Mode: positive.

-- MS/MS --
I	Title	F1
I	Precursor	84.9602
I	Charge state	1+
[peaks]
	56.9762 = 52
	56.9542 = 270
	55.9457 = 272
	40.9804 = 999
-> Likely inorganic or metal-containing ion.

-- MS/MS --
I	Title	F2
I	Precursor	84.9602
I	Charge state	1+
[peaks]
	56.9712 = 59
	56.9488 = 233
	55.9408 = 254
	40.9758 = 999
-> Likely inorganic or metal-containing ion. This scan alone may not settle the call.

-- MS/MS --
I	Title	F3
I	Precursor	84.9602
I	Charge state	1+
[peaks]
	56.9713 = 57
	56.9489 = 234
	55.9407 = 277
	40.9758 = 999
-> Likely inorganic or metal-containing ion. This scan alone may not settle the call.

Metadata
Source: Homo sapiens
MS platform: 6545 Q-TOF LC/MS
Sample metadata: dose: 30 uL injection
Study: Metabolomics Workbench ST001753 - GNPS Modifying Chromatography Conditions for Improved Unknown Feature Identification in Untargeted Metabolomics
Keywords: GNPS
Repository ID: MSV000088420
